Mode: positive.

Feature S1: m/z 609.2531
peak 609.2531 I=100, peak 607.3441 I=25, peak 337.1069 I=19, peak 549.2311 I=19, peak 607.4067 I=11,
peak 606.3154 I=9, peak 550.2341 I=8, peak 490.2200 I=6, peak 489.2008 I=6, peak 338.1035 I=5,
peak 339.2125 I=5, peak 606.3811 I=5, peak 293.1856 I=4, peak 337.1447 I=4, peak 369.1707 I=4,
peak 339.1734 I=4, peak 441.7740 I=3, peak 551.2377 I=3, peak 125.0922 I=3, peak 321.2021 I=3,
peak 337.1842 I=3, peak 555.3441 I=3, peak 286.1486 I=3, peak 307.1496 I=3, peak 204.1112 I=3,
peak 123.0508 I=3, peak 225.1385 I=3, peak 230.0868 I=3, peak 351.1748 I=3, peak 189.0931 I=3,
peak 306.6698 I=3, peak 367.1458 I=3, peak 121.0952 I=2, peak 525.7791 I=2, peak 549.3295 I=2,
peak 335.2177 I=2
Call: Best ion formula, uncertain: C28H42NaO13+. This scan alone may not settle the call. Eluted at 3.7 min.
Fragment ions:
- 125.0922 C6H14NaO+
- 337.1069 C11H22NaO10+
- 337.1842 C15H29O8+
- 339.1734 C16H28NaO6+
- 351.1748 C17H28NaO6+
- 369.1707 C15H29O10+
- 609.2531 C28H42NaO13+ precursor

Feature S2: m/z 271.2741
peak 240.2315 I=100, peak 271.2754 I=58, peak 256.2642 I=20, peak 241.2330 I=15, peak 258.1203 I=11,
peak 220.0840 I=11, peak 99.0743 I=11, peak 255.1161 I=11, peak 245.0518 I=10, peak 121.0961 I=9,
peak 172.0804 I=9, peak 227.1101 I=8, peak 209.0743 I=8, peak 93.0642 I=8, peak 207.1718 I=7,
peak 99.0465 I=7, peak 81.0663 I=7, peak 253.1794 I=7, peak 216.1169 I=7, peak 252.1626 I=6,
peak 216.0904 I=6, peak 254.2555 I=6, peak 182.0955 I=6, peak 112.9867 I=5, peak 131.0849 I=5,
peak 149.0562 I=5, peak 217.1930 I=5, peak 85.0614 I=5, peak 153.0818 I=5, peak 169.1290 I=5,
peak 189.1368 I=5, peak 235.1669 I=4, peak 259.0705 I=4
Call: Best ion formula, uncertain: C16H35N2O+. Eluted at 3.8 min.
Fragment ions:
- 240.2315 C15H30NO+
- 271.2754 C16H35N2O+ precursor
Chance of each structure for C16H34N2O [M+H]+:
- 9% N-[3-(methylamino)propyl]dodecanamide, CCCCCCCCCCCC(=O)NCCCNC
- 4% N-methyl-N-[2-(methylamino)ethyl]dodecanamide, CCCCCCCCCCCC(=O)N(C)CCNC
- 87% something else

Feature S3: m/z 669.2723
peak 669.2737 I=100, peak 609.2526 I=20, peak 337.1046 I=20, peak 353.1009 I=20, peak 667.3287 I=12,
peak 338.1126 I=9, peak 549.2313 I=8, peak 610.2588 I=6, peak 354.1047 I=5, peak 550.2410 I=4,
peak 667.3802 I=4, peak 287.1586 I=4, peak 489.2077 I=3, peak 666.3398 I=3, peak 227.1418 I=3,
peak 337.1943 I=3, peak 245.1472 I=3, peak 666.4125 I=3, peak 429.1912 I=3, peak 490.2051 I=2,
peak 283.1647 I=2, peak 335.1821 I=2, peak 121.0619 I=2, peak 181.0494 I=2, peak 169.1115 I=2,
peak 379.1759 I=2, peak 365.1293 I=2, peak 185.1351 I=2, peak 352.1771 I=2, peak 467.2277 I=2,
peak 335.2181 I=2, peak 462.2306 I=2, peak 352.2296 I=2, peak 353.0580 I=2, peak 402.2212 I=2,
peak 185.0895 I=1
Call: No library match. Formula: undetermined. Precursor loses C2H4O2 to 609.2526, C6H12O6 to 489.2077. Eluted at 3.7 min.

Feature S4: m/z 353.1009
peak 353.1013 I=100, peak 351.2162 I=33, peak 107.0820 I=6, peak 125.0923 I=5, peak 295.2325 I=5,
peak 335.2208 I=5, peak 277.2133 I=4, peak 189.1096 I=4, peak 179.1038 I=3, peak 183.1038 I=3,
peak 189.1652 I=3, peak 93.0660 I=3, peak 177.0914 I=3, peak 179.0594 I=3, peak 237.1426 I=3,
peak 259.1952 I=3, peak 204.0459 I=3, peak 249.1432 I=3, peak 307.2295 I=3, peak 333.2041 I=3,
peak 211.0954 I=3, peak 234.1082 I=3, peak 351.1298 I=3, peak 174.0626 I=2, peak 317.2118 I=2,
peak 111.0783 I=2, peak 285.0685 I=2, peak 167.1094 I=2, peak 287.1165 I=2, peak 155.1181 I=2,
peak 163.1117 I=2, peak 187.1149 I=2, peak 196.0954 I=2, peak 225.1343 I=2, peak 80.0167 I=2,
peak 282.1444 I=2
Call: Ion formula C18H18NaO6+; adduct and structure open. This ion alone may not settle the call. Eluted at 3.7 min.

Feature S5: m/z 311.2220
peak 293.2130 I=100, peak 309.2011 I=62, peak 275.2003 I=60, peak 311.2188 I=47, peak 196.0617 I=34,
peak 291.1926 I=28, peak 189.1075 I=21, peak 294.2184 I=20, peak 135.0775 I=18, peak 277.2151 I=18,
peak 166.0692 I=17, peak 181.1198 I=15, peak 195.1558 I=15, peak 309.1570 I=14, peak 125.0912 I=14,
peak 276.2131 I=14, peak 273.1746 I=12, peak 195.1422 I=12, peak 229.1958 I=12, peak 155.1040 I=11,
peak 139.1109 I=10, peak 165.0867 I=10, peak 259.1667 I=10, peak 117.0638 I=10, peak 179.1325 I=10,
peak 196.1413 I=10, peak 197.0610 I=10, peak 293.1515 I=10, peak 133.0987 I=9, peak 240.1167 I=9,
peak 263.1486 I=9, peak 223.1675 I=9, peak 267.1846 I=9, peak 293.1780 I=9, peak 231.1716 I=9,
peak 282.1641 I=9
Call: Best ion formula, uncertain: C18H31O4+. Eluted at 3.6 min.

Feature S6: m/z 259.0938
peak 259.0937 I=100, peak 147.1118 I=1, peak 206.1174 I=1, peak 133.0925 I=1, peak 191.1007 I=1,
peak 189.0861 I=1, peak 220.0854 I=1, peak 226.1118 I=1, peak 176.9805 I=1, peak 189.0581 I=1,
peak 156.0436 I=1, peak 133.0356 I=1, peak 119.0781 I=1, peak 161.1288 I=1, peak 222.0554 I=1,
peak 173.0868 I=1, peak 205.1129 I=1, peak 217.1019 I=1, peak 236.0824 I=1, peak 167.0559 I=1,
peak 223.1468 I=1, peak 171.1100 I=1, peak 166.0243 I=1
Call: Best ion formula, uncertain: C13H16NaO4+. This scan alone may not settle the call. Eluted at 3.6 min.

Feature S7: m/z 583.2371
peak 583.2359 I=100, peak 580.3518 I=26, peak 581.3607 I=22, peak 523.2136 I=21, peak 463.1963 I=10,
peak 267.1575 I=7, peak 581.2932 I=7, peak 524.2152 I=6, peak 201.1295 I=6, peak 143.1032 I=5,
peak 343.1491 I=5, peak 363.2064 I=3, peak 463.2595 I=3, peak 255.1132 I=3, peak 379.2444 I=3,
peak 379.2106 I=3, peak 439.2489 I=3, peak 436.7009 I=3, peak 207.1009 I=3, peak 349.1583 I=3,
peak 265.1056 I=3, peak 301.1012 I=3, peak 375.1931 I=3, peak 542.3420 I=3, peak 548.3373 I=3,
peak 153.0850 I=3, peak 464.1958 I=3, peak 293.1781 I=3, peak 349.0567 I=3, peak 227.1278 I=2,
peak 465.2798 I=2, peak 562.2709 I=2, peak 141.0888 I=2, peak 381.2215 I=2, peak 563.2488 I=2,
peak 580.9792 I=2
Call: Best ion formula, uncertain: C26H40NaO13+. This scan alone may not settle the call. Eluted at 3.6 min.

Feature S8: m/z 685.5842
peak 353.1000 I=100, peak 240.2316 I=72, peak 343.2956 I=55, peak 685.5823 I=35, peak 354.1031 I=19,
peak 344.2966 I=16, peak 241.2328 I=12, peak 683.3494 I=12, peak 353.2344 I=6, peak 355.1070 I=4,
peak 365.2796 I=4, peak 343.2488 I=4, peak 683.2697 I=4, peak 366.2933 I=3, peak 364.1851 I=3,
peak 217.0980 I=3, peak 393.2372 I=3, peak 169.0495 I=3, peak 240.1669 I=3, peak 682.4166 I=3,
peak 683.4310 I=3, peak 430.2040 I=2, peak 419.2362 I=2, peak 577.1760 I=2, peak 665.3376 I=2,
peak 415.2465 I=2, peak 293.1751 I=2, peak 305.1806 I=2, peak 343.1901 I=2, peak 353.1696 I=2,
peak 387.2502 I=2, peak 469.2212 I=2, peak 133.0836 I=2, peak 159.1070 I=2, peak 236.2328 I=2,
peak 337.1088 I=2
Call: Best ion formula, uncertain: C38H77N4O6+. This ion alone may not settle the call. Eluted at 3.7 min.

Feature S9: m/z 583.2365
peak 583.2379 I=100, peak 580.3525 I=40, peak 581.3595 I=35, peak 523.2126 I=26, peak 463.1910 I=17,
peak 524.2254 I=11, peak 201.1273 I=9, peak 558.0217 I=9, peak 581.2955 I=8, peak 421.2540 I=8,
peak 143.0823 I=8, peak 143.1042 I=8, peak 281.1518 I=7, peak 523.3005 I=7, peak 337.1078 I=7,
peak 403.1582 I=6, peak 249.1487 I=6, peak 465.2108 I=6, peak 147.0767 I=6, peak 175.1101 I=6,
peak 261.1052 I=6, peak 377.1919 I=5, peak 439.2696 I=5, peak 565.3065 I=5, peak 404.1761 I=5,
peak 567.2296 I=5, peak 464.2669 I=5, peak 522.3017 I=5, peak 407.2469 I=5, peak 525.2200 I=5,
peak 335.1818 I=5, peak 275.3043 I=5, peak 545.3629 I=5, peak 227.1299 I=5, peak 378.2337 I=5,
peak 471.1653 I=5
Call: Best ion formula, uncertain: C26H40NaO13+. This scan alone may not settle the call. Eluted at 3.6 min.

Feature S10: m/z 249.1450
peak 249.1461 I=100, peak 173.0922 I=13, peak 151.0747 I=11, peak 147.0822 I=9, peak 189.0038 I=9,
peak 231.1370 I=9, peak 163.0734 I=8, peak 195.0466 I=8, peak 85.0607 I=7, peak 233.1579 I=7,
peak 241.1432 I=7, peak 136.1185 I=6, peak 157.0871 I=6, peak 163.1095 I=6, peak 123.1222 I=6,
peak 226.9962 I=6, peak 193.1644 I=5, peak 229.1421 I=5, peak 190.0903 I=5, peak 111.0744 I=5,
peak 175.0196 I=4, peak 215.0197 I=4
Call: Ion formula C13H22NaO3+; adduct and structure open. This ion alone may not settle the call. Eluted at 3.5 min.

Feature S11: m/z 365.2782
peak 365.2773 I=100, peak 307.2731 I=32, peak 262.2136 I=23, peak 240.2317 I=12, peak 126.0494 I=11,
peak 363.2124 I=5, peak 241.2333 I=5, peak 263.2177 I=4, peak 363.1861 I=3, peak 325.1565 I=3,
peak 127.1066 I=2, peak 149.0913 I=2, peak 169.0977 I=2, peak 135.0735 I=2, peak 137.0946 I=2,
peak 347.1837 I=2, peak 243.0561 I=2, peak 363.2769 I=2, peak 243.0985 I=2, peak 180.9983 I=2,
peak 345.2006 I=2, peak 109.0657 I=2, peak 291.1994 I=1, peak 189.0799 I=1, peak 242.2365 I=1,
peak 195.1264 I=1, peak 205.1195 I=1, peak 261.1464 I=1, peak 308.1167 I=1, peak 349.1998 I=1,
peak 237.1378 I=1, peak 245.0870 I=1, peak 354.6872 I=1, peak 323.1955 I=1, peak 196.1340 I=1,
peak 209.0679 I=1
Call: Tentatively Lauramidopropyl betaine, CCCCCCCCCCCC(=O)NCCC[N+](C)(C)CC(=O)[O-] or a related isomer (C19H38N2O3, [M+Na]+). Eluted at 3.7 min.
Fragment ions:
- 109.0657 C7H9O+
- 149.0913 C5H13N2O3+
- 205.1195 C11H18NaO2+
- 240.2317 C15H30NO+
- 365.2773 C19H38N2NaO3+ precursor
Chance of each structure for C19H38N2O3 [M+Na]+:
- 58% Lauramidopropyl betaine, CCCCCCCCCCCC(=O)NCCC[N+](C)(C)CC(=O)[O-]
- 42% something else

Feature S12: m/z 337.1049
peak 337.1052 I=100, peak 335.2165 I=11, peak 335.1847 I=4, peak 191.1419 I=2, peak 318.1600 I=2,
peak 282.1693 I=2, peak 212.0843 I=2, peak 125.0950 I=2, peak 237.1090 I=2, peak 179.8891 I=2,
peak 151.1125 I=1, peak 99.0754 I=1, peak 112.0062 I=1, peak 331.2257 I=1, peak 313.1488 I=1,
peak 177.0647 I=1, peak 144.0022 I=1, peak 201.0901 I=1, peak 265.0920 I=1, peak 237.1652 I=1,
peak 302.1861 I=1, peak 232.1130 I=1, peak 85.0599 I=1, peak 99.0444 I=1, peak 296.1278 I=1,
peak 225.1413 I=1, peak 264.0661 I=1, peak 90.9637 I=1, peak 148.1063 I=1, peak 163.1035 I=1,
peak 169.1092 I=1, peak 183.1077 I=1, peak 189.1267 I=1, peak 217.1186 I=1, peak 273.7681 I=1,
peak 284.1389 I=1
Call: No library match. Formula: undetermined. By mass alone: 151.1125 C10H15O+. Eluted at 3.7 min.

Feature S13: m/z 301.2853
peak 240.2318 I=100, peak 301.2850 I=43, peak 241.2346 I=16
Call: Tentatively lauramidopropyl dimethylamine oxide, CCCCCCCCCCCC(=O)NCCC[N+](C)(C)[O-] or a related isomer (C17H36N2O2, [M+H]+). Eluted at 3.8 min.
Fragment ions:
- 240.2318 C15H30NO+
- 301.2850 C17H37N2O2+ precursor
Chance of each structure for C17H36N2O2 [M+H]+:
- 65% lauramidopropyl dimethylamine oxide, CCCCCCCCCCCC(=O)NCCC[N+](C)(C)[O-]
- 35% something else

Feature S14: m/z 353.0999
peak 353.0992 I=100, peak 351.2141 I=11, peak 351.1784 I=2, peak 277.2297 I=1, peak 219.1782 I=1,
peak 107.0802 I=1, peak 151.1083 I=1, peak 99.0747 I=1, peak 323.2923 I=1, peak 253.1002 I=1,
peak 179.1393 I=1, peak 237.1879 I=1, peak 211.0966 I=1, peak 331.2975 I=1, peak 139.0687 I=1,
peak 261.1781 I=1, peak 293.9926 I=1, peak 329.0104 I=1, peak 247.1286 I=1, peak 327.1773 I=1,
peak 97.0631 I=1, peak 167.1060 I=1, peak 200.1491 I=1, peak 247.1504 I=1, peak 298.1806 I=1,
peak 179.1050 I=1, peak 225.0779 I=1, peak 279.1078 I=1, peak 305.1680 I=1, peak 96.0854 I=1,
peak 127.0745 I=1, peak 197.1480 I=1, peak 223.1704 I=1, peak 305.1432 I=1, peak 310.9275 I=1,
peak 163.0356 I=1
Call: Ion formula C18H18NaO6+; adduct and structure open. This ion alone may not settle the call. Eluted at 3.7 min.

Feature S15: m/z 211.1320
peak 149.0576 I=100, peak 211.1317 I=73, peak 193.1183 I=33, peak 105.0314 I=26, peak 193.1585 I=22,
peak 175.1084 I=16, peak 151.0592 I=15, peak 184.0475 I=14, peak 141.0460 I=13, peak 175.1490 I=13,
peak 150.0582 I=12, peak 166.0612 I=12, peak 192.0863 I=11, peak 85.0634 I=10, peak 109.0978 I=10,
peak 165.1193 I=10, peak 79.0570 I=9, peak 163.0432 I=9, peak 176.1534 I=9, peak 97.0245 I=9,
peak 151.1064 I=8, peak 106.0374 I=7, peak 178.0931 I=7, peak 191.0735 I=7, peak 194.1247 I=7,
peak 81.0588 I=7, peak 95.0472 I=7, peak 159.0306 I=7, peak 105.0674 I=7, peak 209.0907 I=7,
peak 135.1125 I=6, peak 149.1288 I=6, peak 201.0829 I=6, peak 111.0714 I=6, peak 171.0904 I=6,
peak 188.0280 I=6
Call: Ion formula C12H19O3+; adduct and structure open. This scan alone may not settle the call. Eluted at 3.5 min.

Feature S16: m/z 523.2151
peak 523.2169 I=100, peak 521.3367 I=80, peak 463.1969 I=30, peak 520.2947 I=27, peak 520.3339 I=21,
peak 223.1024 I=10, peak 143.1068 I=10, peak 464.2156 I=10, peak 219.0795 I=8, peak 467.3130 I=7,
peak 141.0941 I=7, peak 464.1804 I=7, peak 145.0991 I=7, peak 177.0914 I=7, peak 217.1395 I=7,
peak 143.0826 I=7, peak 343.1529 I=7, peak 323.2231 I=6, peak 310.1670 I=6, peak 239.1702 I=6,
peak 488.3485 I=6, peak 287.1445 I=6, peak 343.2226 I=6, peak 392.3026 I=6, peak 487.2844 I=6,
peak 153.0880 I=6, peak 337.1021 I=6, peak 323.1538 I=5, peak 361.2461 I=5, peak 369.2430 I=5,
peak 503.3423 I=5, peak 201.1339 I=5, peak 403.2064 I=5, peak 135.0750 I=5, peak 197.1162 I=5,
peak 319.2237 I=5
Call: Best ion formula, uncertain: C24H36NaO11+. This scan alone may not settle the call. Eluted at 3.6 min.

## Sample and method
Organism or sample type: Homo sapiens
Mass spectrometer: maXis
Material: skin
Clinical group: healthy
Title: DrugMetabolism
